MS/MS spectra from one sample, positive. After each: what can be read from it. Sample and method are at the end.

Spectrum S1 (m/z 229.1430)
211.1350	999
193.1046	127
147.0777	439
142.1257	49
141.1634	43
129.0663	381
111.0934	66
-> Tentative composition C12H21O4+. This scan alone may not settle the call. Elutes at 5.7 min.

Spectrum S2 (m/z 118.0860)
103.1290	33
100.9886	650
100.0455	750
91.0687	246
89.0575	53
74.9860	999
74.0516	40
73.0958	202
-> Tentative composition C5H12NO2+. Much of the strong signal is not assigned to this ion. Elutes at 5.7 min.

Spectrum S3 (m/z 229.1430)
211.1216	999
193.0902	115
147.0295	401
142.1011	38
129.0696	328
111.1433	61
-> Tentative composition C12H21O4+. This scan alone may not settle the call. Much of the strong signal is not assigned to this ion. Elutes at 5.7 min.

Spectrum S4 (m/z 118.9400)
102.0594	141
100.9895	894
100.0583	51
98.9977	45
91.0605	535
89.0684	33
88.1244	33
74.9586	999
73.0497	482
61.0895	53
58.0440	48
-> Reads as inorganic or metal-containing ion. This scan alone may not settle the call. Elutes at 5.6 min.

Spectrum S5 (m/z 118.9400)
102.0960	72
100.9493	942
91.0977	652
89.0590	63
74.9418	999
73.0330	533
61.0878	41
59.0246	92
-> Reads as inorganic or metal-containing ion. This scan alone may not settle the call. Elutes at 5.7 min.

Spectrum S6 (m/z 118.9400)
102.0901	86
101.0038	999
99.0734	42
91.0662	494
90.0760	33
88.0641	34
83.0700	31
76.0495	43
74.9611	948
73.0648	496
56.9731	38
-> Reads as inorganic or metal-containing ion. This scan alone may not settle the call. Elutes at 5.6 min.

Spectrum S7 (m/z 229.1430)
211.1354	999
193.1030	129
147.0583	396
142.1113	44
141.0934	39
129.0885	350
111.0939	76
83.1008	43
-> Tentative composition C12H21O4+. This scan alone may not settle the call. Elutes at 5.6 min.

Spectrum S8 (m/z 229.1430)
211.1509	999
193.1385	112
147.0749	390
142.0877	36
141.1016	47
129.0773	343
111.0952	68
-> Tentative composition C12H21O4+. This scan alone may not settle the call. Much of the strong signal is not assigned to this ion. Elutes at 5.7 min.

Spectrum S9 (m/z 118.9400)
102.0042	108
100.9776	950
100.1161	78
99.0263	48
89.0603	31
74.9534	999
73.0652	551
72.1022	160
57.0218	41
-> Reads as inorganic or metal-containing ion. This scan alone may not settle the call. Elutes at 5.7 min.

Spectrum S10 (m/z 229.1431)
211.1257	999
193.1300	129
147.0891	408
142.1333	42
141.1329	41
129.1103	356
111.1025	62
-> Tentative composition C12H21O4+. This scan alone may not settle the call. Much of the strong signal is not assigned to this ion. Elutes at 5.6 min.

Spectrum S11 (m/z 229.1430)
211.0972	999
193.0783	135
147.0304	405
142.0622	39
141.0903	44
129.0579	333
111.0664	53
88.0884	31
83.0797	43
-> Tentative composition C12H21O4+. This scan alone may not settle the call. Much of the strong signal is not assigned to this ion. Elutes at 5.6 min.

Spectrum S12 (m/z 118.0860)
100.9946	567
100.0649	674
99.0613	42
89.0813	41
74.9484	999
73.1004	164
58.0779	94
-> Tentative composition C5H12NO2+. This scan alone may not settle the call. Much of the strong signal is not assigned to this ion. Elutes at 5.7 min.

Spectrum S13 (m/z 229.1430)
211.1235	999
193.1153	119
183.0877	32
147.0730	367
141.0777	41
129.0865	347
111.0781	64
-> Tentative composition C12H21O4+. This scan alone may not settle the call. Much of the strong signal is not assigned to this ion. Elutes at 5.6 min.

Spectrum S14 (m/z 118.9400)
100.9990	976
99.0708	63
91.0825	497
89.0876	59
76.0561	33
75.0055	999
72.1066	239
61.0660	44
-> Reads as inorganic or metal-containing ion. This scan alone may not settle the call. Elutes at 5.6 min.

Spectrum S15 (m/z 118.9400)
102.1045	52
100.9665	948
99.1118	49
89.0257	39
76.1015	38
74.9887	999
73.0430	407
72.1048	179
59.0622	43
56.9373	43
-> Reads as inorganic or metal-containing ion. This scan alone may not settle the call. Elutes at 5.6 min.

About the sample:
Sample origin: Homo sapiens
Mass spectrometer: LTQ Orbitrap Velos (Thermo Scientific)
Preparation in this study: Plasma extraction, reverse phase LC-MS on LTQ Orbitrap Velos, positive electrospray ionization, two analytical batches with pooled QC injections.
This injection: material: maternal plasma
Project: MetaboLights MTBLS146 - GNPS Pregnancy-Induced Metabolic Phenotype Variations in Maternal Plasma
